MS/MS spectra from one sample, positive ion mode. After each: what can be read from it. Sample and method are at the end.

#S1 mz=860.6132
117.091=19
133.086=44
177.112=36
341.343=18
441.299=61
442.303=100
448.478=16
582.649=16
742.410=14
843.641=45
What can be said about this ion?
Ion formula C52H84NaO8+; adduct and structure open. The selected precursor is its M+1 isotope peak. The spectrum may be mixed. Elutes at 4.4 min. Collision energy 35.

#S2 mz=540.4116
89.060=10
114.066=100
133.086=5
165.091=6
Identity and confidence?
Best ion formula, uncertain: C27H58NO9+. This spectrum alone may not be enough to confirm it. Elutes at 4.4 min. Collision energy 35.

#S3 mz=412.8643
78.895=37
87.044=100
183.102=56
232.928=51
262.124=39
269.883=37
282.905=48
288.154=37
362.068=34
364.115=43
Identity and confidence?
Likely inorganic or metal-containing ion. This scan alone may not settle the call. Confidence 0.78. Elutes at 4.4 min. Collision energy 35.

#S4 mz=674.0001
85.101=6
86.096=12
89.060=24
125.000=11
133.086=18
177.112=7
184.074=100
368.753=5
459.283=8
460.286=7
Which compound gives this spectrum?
Low-mass fragments fit 89.060 C4H9O2+, 86.096 C5H12N+, 85.101 C6H13+. No confident formula. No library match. Elutes at 4.4 min. Collision energy 35.

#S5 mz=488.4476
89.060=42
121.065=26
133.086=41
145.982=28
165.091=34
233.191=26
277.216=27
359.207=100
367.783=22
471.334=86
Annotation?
Low-mass fragments fit 165.091 C10H13O2+, 121.065 C8H9O+, 89.060 C4H9O2+. No confident formula. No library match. Elutes at 4.4 min. Collision energy 35.

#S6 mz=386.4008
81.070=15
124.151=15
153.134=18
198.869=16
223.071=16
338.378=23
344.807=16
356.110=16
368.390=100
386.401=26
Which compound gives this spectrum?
Best ion formula, uncertain: C24H52NO2+. This scan alone may not settle the call. Confidence 0.86. Elutes at 4.4 min. Collision energy 35.
Assigned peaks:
m/z 81.070 C6H9+
m/z 338.378 C23H48N+ (CH4O2 lost)
m/z 368.390 C24H50NO+ (H2O lost)
m/z 386.401 C24H52NO2+ precursor

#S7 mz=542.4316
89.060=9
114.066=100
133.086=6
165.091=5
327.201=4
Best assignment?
Low-mass fragments fit 114.066 C4H8N3O+, 89.060 C4H9O2+. Tentative formulas, best first: C33H56N3O3+ 0.12. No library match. Elutes at 4.4 min. Collision energy 35.

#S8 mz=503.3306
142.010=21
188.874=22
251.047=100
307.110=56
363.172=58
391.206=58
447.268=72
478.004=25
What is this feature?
Tentatively bis(2,4-ditert-butylphenyl) ethyl phosphate, CCOP(=O)(Oc1ccc(C(C)(C)C)cc1C(C)(C)C)Oc1ccc(C(C)(C)C)cc1C(C)(C)C (C30H47O4P, [M+H]+). Class: Organic phosphoric acids and derivatives. Confidence 0.60. Elutes at 4.4 min. Collision energy 35.
Assigned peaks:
m/z 251.047 C12H12O4P+
m/z 307.110 C16H20O4P+ (C14H28 lost)
m/z 363.172 C20H28O4P+ (C10H20 lost)
Ranked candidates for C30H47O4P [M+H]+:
bis(2,4-ditert-butylphenyl) ethyl phosphate, CCOP(=O)(Oc1ccc(C(C)(C)C)cc1C(C)(C)C)Oc1ccc(C(C)(C)C)cc1C(C)(C)C (0.60)
other (0.40)

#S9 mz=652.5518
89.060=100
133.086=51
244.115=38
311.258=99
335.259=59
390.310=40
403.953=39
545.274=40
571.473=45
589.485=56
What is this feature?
Best ion formula, uncertain: C39H74NO6+. Confidence 0.71. Elutes at 4.4 min. Collision energy 35.
Assigned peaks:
m/z 311.258 C19H35O3+
m/z 335.259 C21H35O3+
m/z 571.473 C37H63O4+ (C2H11NO2 lost)
m/z 589.485 C37H65O5+ (C2H9NO lost)

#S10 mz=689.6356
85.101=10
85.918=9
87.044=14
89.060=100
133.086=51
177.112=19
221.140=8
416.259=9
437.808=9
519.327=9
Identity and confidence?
Low-mass fragments fit 89.060 C4H9O2+, 87.044 C4H7O2+, 85.101 C6H13+. No confident formula. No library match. The spectrum may be mixed. Elutes at 4.4 min. Collision energy 35.

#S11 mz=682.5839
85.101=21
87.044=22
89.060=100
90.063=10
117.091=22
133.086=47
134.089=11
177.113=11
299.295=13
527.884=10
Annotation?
C37H80NO9+; most likely C37H76O9 as [M+NH4]+. No structure assigned. Class: Organooxygen compounds. Confidence 0.86. The spectrum may be mixed. Elutes at 4.5 min. Collision energy 35.
Assigned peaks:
m/z 85.101 C6H13+
m/z 87.044 C4H7O2+
m/z 117.091 C6H13O2+
m/z 299.295 C19H39O2+
Ranked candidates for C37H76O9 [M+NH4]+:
CCCCCCCCCCCCCCCCCCOCC(C)OCC(C)OCC(C)OCCOCCOCCOCCOCCO (in silico) (0.06)
CCCCCCCCCCCCCCCOCCOCCOCCOCCOCCOCCOCCOCCOCCCCCC (0.04)
CCCCCCCCCCCCCCCCCCCCCOCCOCCOCCOCCOCCOCCOCCOCCO (in silico) (0.04)
CCCCCCCCCCCCCCCCCCCOCC(C)OCC(C)OCCOCCOCCOCCOCCOCCO (in silico) (0.03)
other (0.83)

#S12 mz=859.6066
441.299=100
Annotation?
Ion formula C52H84NaO8+; adduct and structure open. This scan alone may not settle the call. Confidence 0.95. Elutes at 4.5 min. Collision energy 35.

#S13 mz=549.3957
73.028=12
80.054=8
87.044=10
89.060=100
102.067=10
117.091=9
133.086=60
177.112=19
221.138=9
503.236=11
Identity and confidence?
Low-mass fragments fit 117.091 C6H13O2+, 89.060 C4H9O2+, 87.044 C4H7O2+, 73.028 C3H5O2+. No confident formula. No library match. Elutes at 4.5 min. Collision energy 35.

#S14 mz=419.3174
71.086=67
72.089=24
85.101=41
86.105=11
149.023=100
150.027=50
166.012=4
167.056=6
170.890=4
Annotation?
Ion formula C26H43O4+; adduct and structure open. Class: Benzene and substituted derivatives. This scan alone may not settle the call. Confidence 0.92. Elutes at 4.5 min. Collision energy 35.
Assigned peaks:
m/z 71.086 C5H11+
m/z 85.101 C6H13+
m/z 149.023 C8H5O3+
Ranked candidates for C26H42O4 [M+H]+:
Diisononyl phthalate, CC(C)CCCCCCOC(=O)c1ccccc1C(=O)OCCCCCCC(C)C (0.14)
Octyl decyl phthalate, CCCCCCCCCCOC(=O)c1ccccc1C(=O)OCCCCCCCC (0.04)
CC(C)CCCCCCCCCCCOC(=O)c1ccccc1C(=O)OCC(C)C (0.03)
bis(2-ethylheptyl) benzene-1,2-dicarboxylate, CCCCCC(CC)COC(=O)c1ccccc1C(=O)OCC(CC)CCCCC (0.03)
other (0.76)

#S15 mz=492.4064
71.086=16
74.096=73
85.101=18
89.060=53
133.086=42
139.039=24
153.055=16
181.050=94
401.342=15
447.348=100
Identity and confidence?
Best ion formula, uncertain: C30H54NO4+. This spectrum alone may not be enough to confirm it. Confidence 0.52. The spectrum may be mixed. Elutes at 4.5 min. Collision energy 35.
Assigned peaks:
m/z 71.086 C5H11+
m/z 85.101 C6H13+
m/z 139.039 C7H7O3+
m/z 153.055 C8H9O3+
m/z 181.050 C9H9O4+
m/z 401.342 C27H45O2+ (C3H9NO2 lost)
m/z 447.348 C28H47O4+ (C2H7N lost)

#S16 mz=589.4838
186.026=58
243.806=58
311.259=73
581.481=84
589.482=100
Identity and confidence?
Best ion formula, uncertain: C37H65O5+. Elutes at 4.5 min. Collision energy 35.

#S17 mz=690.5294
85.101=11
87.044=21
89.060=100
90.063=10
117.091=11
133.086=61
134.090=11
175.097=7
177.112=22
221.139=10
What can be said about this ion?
Best ion formula, uncertain: C39H73NNaO7+. This ion alone may not settle the call. Confidence 0.89. The spectrum may be mixed. Elutes at 4.5 min. Collision energy 35.
Assigned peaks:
m/z 85.101 C6H13+
m/z 87.044 C4H7O2+
m/z 117.091 C6H13O2+
m/z 175.097 C8H15O4+

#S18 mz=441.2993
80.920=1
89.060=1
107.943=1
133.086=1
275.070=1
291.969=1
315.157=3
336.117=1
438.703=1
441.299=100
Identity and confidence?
Ion formula C26H42NaO4+; adduct and structure open. Class: Benzene and substituted derivatives. This scan alone may not settle the call. Confidence 0.90. Elutes at 4.5 min. Collision energy 35.
Assigned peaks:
m/z 315.157 C17H24NaO4+ (C9H18 lost)
m/z 441.299 C26H42NaO4+ precursor
Ranked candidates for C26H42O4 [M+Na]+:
Diisononyl phthalate, CC(C)CCCCCCOC(=O)c1ccccc1C(=O)OCCCCCCC(C)C (0.26)
Bis(3,5,5-trimethylhexyl) phthalate, CC(CCOC(=O)c1ccccc1C(=O)OCCC(C)CC(C)(C)C)CC(C)(C)C (0.07)
CCC(C)CCCCCOC(=O)c1ccccc1C(=O)OCC(C)CCC(C)CC (0.03)
bis(2-methyloctyl) benzene-1,2-dicarboxylate, CCCCCCC(C)COC(=O)c1ccccc1C(=O)OCC(C)CCCCCC (0.03)
other (0.61)

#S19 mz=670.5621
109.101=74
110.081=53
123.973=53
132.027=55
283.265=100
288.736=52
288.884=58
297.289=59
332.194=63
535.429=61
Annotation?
Best ion formula, uncertain: C39H76NO7+. Much of the strong signal is not assigned to this ion. Elutes at 4.5 min. Collision energy 35.

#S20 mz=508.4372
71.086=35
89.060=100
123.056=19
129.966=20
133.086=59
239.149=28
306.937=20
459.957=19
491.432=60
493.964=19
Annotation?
Low-mass fragments fit 89.060 C4H9O2+, 71.086 C5H11+. No confident formula. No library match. The spectrum may be mixed. Elutes at 4.5 min. Collision energy 35.

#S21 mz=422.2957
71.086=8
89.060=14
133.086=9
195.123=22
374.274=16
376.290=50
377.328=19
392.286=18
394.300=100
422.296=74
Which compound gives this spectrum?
Losses from the precursor: CO to 394.300, CH2O2 to 376.290. Low-mass fragments fit 89.060 C4H9O2+, 71.086 C5H11+. No confident formula. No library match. The spectrum may be mixed. Elutes at 4.5 min. Collision energy 35.

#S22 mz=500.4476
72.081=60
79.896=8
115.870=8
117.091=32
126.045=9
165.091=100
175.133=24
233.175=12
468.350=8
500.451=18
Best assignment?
Tentative formulas, best first: C33H58NO2+ 0.80. The first would be C33H57NO2 as [M+H]+. Assuming C33H58NO2+: peaks explained: 165.091 C10H13O2+, 117.091 C6H13O2+, 72.081 C4H10N+. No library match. The spectrum may be mixed. Elutes at 4.5 min. Collision energy 35.

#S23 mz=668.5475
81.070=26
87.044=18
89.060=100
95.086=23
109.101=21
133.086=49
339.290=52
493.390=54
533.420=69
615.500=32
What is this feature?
C39H74NO7+; most likely C39H70O7 as [M+NH4]+. No structure assigned. This scan alone may not settle the call. Confidence 0.76. The spectrum may be mixed. Elutes at 4.5 min. Collision energy 35.
Assigned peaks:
m/z 81.070 C6H9+
m/z 87.044 C4H7O2+
m/z 95.086 C7H11+
m/z 109.101 C8H13+
m/z 339.290 C21H39O3+
m/z 493.390 C30H53O5+ (C9H21NO2 lost)
m/z 615.500 C39H67O5+ (2 H2O + NH3 lost)

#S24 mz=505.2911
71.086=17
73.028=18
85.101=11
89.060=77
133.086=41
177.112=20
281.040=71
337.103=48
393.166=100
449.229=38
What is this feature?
Losses from the precursor: C4H8 to 449.229. Tentative formulas, best first: C27H41N2O7+ 0.63. Assuming C27H41N2O7+: fragments: 449.229 C23H33N2O7+, 393.166 C19H25N2O7+, 337.103 C15H17N2O7+, 281.040 C11H9N2O7+, 85.101 C6H13+, 73.028 C3H5O2+, 71.086 C5H11+. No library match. The spectrum may be mixed. Elutes at 4.5 min. Collision energy 35.

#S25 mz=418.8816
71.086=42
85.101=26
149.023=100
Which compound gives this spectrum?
Low-mass fragments fit 85.101 C6H13+, 71.086 C5H11+. No confident formula. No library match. The spectrum may be mixed. Elutes at 4.5 min. Collision energy 35.

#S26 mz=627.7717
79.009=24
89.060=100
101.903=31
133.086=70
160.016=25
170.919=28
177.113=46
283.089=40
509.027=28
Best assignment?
Low-mass fragments fit 89.060 C4H9O2+. No confident formula. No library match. The spectrum may be mixed. Elutes at 4.6 min. Collision energy 35.

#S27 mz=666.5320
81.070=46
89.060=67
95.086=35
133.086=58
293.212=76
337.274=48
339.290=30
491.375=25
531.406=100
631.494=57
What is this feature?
Best ion formula, uncertain: C39H72NO7+. Confidence 0.84. The spectrum may be mixed. Elutes at 4.6 min. Collision energy 35.
Assigned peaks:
m/z 81.070 C6H9+
m/z 95.086 C7H11+
m/z 293.212 C18H29O3+
m/z 337.274 C21H37O3+
m/z 339.290 C21H39O3+
m/z 491.375 C30H51O5+ (C9H21NO2 lost)
m/z 631.494 C39H67O6+ (H2O + NH3 lost)
Ranked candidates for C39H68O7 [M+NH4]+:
Uvaricin, CCCCCCCCCCC(OC(C)=O)C1CCC(C2CCC(C(O)CCCCCCCCCCCCC3=CC(C)OC3=O)O2)O1 (0.27)
other (0.73)

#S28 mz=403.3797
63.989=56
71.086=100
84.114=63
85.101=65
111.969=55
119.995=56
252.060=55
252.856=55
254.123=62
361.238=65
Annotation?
Ion formula C24H51O4+; adduct and structure open. This scan alone may not settle the call. Much of the strong signal is not assigned to this ion. The spectrum may be mixed. Elutes at 4.6 min. Collision energy 35.

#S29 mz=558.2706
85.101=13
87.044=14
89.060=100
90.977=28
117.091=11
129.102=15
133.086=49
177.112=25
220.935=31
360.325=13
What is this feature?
Low-mass fragments fit 129.102 C6H13N2O+, 117.091 C6H13O2+, 89.060 C4H9O2+, 87.044 C4H7O2+, 85.101 C6H13+. No confident formula. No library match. The spectrum may be mixed. Elutes at 4.6 min. Collision energy 35.

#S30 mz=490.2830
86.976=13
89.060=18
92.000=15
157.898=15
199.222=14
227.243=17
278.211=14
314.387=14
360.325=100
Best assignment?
Low-mass fragments fit 89.060 C4H9O2+. Tentative formulas, best first: C22H47NNaO5P2+ 0.27. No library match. Elutes at 4.6 min. Collision energy 35.

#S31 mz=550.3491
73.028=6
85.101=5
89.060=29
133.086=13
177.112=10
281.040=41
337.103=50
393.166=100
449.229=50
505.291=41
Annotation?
Losses from the precursor: C2H7N to 505.291. Tentative formulas, best first: C29H48N3O7+ 0.56. The first would be C29H47N3O7 as [M+H]+. Assuming C29H48N3O7+: fragments: 505.291 C27H41N2O7+, 449.229 C23H33N2O7+, 393.166 C19H25N2O7+, 337.103 C15H17N2O7+, 85.101 C6H13+, 73.028 C3H5O2+. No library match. The spectrum may be mixed. Elutes at 4.6 min. Collision energy 35.

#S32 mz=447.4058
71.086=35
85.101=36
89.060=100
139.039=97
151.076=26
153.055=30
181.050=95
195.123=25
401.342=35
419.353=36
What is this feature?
Best ion formula, uncertain: C26H55O5+. This spectrum alone may not be enough to confirm it. The spectrum may be mixed. Elutes at 4.6 min. Collision energy 35.

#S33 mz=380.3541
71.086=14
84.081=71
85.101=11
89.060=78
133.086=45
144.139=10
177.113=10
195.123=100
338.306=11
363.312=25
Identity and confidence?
Low-mass fragments fit 144.139 C8H18NO+, 89.060 C4H9O2+, 85.101 C6H13+, 84.081 C5H10N+, 71.086 C5H11+. No confident formula. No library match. The spectrum may be mixed. Elutes at 4.6 min. Collision energy 35.

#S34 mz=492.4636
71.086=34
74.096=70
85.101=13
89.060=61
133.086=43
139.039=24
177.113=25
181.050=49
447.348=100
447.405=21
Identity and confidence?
Best ion formula, uncertain: C28H62NO5+. Confidence 0.44. The spectrum may be mixed. Elutes at 4.6 min. Collision energy 35.
Assigned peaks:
m/z 71.086 C5H11+
m/z 85.101 C6H13+
m/z 447.405 C26H55O5+ (C2H7N lost)

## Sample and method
Source: Homo sapiens
MS platform: Obitrap ID-X Tribrid
Clinical group: deceased body donor
Method: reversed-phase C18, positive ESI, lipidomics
Decomposition stage: Fresh
Material: tibial bone
Time: 2-10 days (fresh, pre-placement)
Data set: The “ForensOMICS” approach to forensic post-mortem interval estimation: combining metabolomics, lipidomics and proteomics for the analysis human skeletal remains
